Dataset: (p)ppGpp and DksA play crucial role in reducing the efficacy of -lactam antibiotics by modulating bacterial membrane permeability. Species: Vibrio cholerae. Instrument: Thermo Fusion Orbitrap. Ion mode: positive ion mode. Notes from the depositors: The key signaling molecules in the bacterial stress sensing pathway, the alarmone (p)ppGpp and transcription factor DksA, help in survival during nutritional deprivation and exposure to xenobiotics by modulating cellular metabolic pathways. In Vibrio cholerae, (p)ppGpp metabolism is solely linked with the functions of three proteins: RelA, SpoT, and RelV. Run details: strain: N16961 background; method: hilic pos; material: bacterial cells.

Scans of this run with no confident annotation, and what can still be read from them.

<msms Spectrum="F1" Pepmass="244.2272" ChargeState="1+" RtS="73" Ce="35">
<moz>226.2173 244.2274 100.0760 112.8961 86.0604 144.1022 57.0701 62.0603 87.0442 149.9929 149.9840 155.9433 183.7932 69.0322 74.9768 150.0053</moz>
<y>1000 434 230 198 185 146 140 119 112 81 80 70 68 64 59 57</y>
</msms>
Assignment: Likely formula C14H29NO2 ([M+H]+, ion C14H30NO2+). Estimated probability 0.87.
Annotated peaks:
  m/z 244.2274 C14H30NO2+ precursor
  m/z 226.2173 C14H28NO+ loss of H2O
  m/z 144.1022 C7H14NO2+ loss of C7H16
  m/z 100.0760 C5H10NO+ loss of C9H20O
  m/z 87.0442 C4H7O2+ loss of C10H23N
  m/z 86.0604 C4H8NO+ loss of C10H22O
  m/z 62.0603 C2H8NO+ loss of C12H22O
  m/z 57.0701 C4H9+ loss of C10H21NO2

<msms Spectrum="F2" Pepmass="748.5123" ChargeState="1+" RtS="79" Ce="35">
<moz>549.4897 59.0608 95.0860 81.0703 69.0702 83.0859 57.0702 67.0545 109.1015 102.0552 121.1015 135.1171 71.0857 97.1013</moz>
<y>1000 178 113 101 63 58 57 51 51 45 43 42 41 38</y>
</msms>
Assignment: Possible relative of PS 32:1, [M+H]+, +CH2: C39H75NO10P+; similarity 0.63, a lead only. Formula candidates: C41H70N3O9+ (score 0.20, explains 100%).

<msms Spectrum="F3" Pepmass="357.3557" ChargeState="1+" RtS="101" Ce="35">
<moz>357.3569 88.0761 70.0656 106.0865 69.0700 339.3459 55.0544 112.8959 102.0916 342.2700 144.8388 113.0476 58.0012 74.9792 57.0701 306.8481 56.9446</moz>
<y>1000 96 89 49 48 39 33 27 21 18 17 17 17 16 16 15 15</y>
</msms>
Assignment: The ion is C22H46NO2+. What was isolated is the M+1 isotope of that ion. Estimated probability 0.94.

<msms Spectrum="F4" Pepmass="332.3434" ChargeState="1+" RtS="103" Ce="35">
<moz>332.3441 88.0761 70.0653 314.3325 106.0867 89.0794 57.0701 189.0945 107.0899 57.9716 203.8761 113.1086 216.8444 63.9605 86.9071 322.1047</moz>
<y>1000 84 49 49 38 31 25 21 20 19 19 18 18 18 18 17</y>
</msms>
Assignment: Unknown.

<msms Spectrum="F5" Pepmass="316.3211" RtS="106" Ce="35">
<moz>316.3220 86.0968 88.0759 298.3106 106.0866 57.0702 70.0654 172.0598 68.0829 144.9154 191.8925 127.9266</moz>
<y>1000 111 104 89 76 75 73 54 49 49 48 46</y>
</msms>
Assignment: Likely formula C19H41NO2 ([M+H]+, ion C19H42NO2+). Estimated probability 0.78.
Chance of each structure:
  2-[2-hydroxyethyl(pentadecyl)amino]ethanol, CCCCCCCCCCCCCCCN(CCO)CCO as [M+H]+ (0.46)
  FA 19:0, CCCCCCCCCCCCCCCCCCC(=O)O as [M+NH4]+ (0.13)
  Methyl stearate, CCCCCCCCCCCCCCCCCC(=O)OC as [M+NH4]+ (0.07)
  other (0.34)
Annotated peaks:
  m/z 316.3220 C19H42NO2+ precursor
  m/z 106.0866 C4H12NO2+
  m/z 88.0759 C4H10NO+
  m/z 86.0968 C5H12N+
  m/z 70.0654 C4H8N+
  m/z 57.0702 C4H9+

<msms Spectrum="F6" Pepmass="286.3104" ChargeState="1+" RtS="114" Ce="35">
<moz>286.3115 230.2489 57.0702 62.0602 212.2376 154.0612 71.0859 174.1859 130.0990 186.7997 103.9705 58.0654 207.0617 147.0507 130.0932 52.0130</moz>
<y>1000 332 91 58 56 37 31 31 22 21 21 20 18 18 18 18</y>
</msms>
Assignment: Likely formula C18H39NO ([M+H]+, ion C18H40NO+). Estimated probability 0.89.
Annotated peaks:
  m/z 286.3115 C18H40NO+ precursor
  m/z 230.2489 C14H32NO+ loss of C4H8
  m/z 212.2376 C14H30N+ loss of C4H10O
  m/z 174.1859 C10H24NO+ loss of C8H16
  m/z 71.0859 C5H11+
  m/z 62.0602 C2H8NO+
  m/z 58.0654 C3H8N+
  m/z 57.0702 C4H9+

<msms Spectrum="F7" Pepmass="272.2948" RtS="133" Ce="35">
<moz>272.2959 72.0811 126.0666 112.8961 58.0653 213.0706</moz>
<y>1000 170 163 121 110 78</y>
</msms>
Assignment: Tentative composition C17H38NO+.

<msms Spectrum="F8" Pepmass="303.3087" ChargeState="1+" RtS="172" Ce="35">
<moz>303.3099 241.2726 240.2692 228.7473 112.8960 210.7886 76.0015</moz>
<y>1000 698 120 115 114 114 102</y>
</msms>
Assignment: The ion is C18H40NO2+. What was isolated is the M+1 isotope of that ion.

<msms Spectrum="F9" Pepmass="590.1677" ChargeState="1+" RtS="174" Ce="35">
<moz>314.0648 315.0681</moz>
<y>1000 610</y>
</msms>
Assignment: Formula candidates: C19H32N3O18+ (score 0.12, explains 69%).

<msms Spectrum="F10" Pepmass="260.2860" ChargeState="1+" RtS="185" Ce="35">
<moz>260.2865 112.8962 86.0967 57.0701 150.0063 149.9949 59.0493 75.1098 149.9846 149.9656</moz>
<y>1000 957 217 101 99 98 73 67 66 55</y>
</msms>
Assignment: Not annotated. The spectrum may be mixed.

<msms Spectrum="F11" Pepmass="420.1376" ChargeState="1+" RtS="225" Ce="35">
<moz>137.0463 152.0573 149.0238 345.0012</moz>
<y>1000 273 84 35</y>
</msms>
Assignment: Unknown.

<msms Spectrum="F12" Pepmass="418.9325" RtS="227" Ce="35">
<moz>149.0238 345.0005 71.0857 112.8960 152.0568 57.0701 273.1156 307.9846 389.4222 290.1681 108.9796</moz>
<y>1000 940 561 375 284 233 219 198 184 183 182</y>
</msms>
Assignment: Unknown.

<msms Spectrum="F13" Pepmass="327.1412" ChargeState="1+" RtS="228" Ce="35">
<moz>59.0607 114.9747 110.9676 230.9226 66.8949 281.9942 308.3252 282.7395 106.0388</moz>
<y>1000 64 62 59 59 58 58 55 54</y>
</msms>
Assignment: No annotation.

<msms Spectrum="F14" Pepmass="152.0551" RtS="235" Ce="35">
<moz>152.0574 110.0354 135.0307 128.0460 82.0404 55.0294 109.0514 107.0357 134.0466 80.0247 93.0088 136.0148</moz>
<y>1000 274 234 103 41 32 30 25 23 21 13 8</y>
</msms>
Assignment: Unassigned.

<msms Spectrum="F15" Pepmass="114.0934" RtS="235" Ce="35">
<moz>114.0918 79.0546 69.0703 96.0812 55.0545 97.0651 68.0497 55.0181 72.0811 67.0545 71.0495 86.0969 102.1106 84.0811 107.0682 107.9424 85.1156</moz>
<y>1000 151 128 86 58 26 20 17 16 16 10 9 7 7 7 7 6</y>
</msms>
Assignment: Likely formula C6H11NO ([M+H]+, ion C6H12NO+). Estimated probability 0.83.
Annotated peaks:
  m/z 114.0918 C6H12NO+ precursor
  m/z 97.0651 C6H9O+ loss of NH3
  m/z 96.0812 C6H10N+ loss of H2O
  m/z 86.0969 C5H12N+ loss of CO
  m/z 84.0811 C5H10N+ loss of CH2O
  m/z 79.0546 C6H7+ loss of H2O + NH3
  m/z 72.0811 C4H10N+ loss of C2H2O
  m/z 71.0495 C4H7O+ loss of C2H5N
  m/z 69.0703 C5H9+ loss of CH3NO
  m/z 68.0497 C4H6N+ loss of C2H6O
  m/z 67.0545 C5H7+ loss of CH5NO
  m/z 55.0545 C4H7+ loss of C2H5NO
  m/z 55.0181 C3H3O+ loss of C3H9N
